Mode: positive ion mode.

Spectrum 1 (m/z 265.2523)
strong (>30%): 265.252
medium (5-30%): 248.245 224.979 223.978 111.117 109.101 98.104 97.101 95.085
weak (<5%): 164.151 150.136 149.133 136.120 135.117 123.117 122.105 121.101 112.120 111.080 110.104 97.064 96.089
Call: Ion formula C18H33O+; adduct and structure open. A better scan would help confirm this. tR 26.6 min.

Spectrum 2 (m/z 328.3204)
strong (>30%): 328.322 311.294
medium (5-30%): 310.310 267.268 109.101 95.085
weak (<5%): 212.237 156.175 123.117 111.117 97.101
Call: Likely NAE 18:0, CCCCCCCCCCCCCCCCCC(=O)NCCO or a close isomer (C20H41NO2, [M+H]+). Likely class: Organonitrogen compounds. Estimated probability 0.70. tR 27.7 min.
Peak formulas, by exact mass: 95.085 = C7H11+; 97.101 = C7H13+; 109.101 = C8H13+; 123.117 = C9H15+; 156.175 = C10H22N+ (loss of C10H20O2); 212.237 = C14H30N+ (loss of C6H12O2); 267.268 = C18H35O+ (loss of C2H7NO); 310.310 = C20H40NO+ (loss of H2O); 311.294 = C20H39O2+ (loss of NH3); 328.322 = C20H42NO2+ (precursor)
Possible structures for C20H41NO2 [M+H]+ (probability): NAE 18:0, CCCCCCCCCCCCCCCCCC(=O)NCCO: 70%; other: 30%

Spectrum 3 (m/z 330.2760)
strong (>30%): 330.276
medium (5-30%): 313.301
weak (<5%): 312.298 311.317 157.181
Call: Ion formula C20H37NNaO+; adduct and structure open. This ion alone may not settle the call. tR 27.7 min.

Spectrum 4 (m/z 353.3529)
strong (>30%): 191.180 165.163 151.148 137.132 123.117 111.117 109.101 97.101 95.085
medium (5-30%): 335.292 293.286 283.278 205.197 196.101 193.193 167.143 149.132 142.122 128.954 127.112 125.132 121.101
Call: Best ion formula, uncertain: C22H45N2O+. A better scan would help confirm this. Estimated probability 0.70. tR 26.1 min.
Peak formulas, by exact mass: 95.085 = C7H11+; 97.101 = C7H13+; 109.101 = C8H13+; 111.117 = C8H15+; 121.101 = C9H13+; 123.117 = C9H15+; 125.132 = C9H17+; 127.112 = C8H15O+; 137.132 = C10H17+; 142.122 = C8H16NO+; 149.132 = C11H17+; 151.148 = C11H19+; 165.163 = C12H21+ (loss of C10H24N2O); 167.143 = C11H19O+ (loss of C11H26N2); 191.180 = C14H23+ (loss of C8H22N2O)

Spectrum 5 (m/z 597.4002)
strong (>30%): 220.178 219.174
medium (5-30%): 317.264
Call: [M+NH4]+ of C34H49N3O5; best candidate, uncertain: Cn1c(=O)n(Cc2cc(C(C)(C)C)c(O)c(C(C)(C)C)c2)c(=O)n(Cc2cc(C(C)(C)C)c(O)c(C(C)(C)C)c2)c1=O. This ion alone may not settle the call. Estimated probability 0.60. tR 25.4 min.
Peak formulas, by exact mass: 219.174 = C15H23O+

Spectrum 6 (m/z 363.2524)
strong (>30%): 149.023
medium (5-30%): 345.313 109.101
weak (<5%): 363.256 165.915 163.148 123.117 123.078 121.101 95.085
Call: Best ion formula, uncertain: C22H35O4+. A better scan would help confirm this. Estimated probability 0.83. tR 26.3 min.
Peak formulas, by exact mass: 109.101 = C8H13+; 123.117 = C9H15+; 149.023 = C8H5O3+; 363.256 = C22H35O4+ (precursor)

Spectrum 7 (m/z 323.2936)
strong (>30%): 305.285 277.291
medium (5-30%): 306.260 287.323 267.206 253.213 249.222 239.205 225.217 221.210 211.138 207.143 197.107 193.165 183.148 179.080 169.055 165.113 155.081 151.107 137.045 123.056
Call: C21H39O2+; most likely C21H38O2 as [M+H]+. No structure assigned. tR 27.5 min.

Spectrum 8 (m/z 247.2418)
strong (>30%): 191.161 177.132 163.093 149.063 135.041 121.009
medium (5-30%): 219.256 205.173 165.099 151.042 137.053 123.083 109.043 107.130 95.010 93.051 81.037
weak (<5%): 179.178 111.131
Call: Ion formula C18H31+; adduct and structure open. A better scan would help confirm this. Some main peaks are unassigned, so the spectrum may be mixed. tR 26.2 min.

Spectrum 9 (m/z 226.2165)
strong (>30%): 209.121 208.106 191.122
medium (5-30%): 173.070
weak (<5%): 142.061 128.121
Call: Ion formula C14H28NO+; adduct and structure open. A better scan would help confirm this. Some main peaks are unassigned, so the spectrum may be mixed. tR 26.4 min.

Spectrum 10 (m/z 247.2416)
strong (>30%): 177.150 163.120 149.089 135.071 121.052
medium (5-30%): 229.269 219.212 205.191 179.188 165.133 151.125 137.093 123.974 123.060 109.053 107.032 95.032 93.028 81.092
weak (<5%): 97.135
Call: Ion formula C18H31+; adduct and structure open. A better scan would help confirm this. Some main peaks are unassigned, so the spectrum may be mixed. tR 27.2 min.

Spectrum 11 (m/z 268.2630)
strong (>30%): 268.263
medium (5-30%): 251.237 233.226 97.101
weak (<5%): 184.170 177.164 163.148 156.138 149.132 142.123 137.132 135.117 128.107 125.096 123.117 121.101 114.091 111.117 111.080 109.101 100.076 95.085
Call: A weak lead: FA 17:1 amide, C17H33NO, [M+H]+. Estimated probability 0.56. tR 25.7 min.
Peak formulas, by exact mass: 95.085 = C7H11+ (loss of C10H23NO); 97.101 = C7H13+ (loss of C10H21NO); 100.076 = C5H10NO+ (loss of C12H24); 109.101 = C8H13+ (loss of C9H21NO); 111.080 = C7H11O+ (loss of C10H23N); 111.117 = C8H15+ (loss of C9H19NO); 114.091 = C6H12NO+ (loss of C11H22); 121.101 = C9H13+ (loss of C8H21NO); 123.117 = C9H15+ (loss of C8H19NO); 125.096 = C8H13O+ (loss of C9H21N); 128.107 = C7H14NO+ (loss of C10H20); 135.117 = C10H15+ (loss of C7H19NO); 137.132 = C10H17+ (loss of C7H17NO); 142.123 = C8H16NO+ (loss of C9H18); 156.138 = C9H18NO+ (loss of C8H16); 184.170 = C11H22NO+ (loss of C6H12); 233.226 = C17H29+ (loss of H2O + NH3); 251.237 = C17H31O+ (loss of NH3); 268.263 = C17H34NO+ (precursor)

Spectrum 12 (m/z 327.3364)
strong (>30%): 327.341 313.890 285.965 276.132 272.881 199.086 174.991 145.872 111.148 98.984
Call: Ion formula C20H43N2O+; adduct and structure open. A better scan would help confirm this. tR 25.2 min.

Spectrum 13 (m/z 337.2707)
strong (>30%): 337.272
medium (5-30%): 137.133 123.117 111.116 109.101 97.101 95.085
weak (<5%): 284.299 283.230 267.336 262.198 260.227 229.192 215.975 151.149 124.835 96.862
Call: Small ions: 137.133 C10H17+, 123.117 C9H15+, 111.116 C8H15+, 109.101 C8H13+, 97.101 C7H13+, 95.085 C7H11+. Formula candidates: C19H38NaO3+, score 0.12. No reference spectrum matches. tR 28.4 min.

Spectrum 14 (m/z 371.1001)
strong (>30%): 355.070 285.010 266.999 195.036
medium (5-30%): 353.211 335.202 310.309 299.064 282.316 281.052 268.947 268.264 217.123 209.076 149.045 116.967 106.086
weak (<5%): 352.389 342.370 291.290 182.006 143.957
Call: Small ions: 149.045 C5H9O5+, 106.086 C4H12NO2+. No formula scored well. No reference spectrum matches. tR 25.5 min.

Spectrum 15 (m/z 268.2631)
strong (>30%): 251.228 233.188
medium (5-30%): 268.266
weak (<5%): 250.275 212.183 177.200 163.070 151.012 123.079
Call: Ion formula C17H34NO+; adduct and structure open. A better scan would help confirm this. Some main peaks are unassigned, so the spectrum may be mixed. tR 26.8 min.

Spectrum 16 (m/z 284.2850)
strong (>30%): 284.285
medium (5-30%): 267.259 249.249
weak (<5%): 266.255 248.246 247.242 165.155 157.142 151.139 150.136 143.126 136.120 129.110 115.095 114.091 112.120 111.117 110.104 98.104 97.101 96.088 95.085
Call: Neutral losses: NH3 to 267.259, H2O + NH3 to 249.249. No formula scored well. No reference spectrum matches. tR 25.2 min.

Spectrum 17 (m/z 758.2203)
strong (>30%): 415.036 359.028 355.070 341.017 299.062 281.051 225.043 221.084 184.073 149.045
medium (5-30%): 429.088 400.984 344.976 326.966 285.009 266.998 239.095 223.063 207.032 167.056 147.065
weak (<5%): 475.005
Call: Small ions: 149.045 C5H9O5+, 147.065 C6H11O4+. No formula scored well. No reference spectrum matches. tR 26.8 min.

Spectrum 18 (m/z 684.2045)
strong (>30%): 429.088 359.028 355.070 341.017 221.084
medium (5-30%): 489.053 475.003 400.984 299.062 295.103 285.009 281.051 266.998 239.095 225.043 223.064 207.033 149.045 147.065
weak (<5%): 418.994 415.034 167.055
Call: Small ions: 149.045 C5H9O5+, 147.065 C6H11O4+. No formula scored well. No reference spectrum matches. tR 25.7 min.

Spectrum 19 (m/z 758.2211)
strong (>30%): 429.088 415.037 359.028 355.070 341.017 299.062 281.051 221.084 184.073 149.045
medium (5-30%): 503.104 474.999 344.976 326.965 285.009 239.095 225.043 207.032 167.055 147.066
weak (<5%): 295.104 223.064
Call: Small ions: 149.045 C5H9O5+, 147.066 C6H11O4+. No formula scored well. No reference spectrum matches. tR 28.4 min.

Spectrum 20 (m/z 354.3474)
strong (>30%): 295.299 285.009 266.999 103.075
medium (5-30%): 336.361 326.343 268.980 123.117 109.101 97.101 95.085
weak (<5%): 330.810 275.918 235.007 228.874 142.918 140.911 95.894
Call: Small ions: 123.117 C9H15+, 109.101 C8H13+, 103.075 C5H11O2+, 97.101 C7H13+, 95.085 C7H11+. No formula scored well. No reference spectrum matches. tR 27.5 min.

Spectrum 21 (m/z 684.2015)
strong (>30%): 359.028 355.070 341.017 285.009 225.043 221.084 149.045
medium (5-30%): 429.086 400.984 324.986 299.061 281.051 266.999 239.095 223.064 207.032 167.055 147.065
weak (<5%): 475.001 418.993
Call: Small ions: 149.045 C5H9O5+, 147.065 C6H11O4+. No formula scored well. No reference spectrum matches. tR 26.7 min.

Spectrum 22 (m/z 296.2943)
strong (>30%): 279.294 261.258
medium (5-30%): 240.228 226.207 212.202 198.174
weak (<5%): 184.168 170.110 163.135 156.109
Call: Ion formula C19H38NO+; adduct and structure open. A better scan would help confirm this. tR 26.5 min.

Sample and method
Organism: Homo sapiens
MS platform: LTQ Orbitrap Velos
Preparation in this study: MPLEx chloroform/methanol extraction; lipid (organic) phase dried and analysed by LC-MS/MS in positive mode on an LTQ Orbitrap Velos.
Method: lipidomics, positive mode
Treatment: MERS-CoV delta16 mutant infection
Time: 12 hours
Material: Calu-3 2B4 cells
Data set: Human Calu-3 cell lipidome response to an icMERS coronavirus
